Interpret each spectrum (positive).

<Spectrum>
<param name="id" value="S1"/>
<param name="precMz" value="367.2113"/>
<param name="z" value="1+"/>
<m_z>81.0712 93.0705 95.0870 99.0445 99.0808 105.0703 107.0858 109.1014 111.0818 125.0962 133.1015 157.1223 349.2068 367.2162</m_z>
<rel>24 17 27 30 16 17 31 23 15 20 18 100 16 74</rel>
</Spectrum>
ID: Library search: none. Tentative formulas, best first: C20H31O6+ (76% of fragment height). Low-mass fragments fit 125.0962 C8H13O+, 109.1014 C8H13+, 107.0858 C8H11+, 105.0703 C8H9+, 99.0808 C6H11O+, 99.0445 C5H7O2+, 93.0705 C7H9+. Retention time: 249 s.

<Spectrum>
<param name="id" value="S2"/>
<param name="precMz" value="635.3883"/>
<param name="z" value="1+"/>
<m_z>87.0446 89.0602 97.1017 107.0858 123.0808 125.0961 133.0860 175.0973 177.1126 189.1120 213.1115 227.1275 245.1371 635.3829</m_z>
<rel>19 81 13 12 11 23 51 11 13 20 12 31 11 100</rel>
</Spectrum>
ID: [M+H]+ of C28H58O15; best candidate, uncertain: HO-PEG14-OH, OCCOCCOCCOCCOCCOCCOCCOCCOCCOCCOCCOCCOCCOCCO. This scan alone may not settle the call. Estimated probability 0.65. Retention time: 250 s.
Candidates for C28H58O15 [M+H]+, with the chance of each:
  HO-PEG14-OH, OCCOCCOCCOCCOCCOCCOCCOCCOCCOCCOCCOCCOCCOCCO 0.65
  not listed 0.35
Assigned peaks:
  635.3829 C28H59O15+ precursor
  227.1275 C12H19O4+
  213.1115 C11H17O4+
  189.1120 C9H17O4+
  175.0973 C8H15O4+
  125.0961 C8H13O+
  123.0808 C8H11O+
  107.0858 C8H11+
  97.1017 C7H13+
  89.0602 C4H9O2+
  87.0446 C4H7O2+

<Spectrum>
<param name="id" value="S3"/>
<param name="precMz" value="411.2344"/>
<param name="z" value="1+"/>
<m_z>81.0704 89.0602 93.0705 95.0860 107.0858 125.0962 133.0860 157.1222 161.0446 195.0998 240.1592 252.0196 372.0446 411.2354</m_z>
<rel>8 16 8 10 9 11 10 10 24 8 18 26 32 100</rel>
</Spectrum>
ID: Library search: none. No formula scored well. Low-mass fragments fit 125.0962 C8H13O+, 107.0858 C8H11+, 95.0860 C7H11+, 93.0705 C7H9+, 89.0602 C4H9O2+, 81.0704 C6H9+. Commonly read as 89.0602 (polyethylene glycol unit), though other structures fit. Retention time: 249 s.

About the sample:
Source: Homo sapiens
Acquired on: Q Exactive
Preparation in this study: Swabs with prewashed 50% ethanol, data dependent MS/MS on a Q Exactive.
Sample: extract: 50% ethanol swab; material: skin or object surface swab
Data set: MS Group 4 Person 4.1 through 4.4
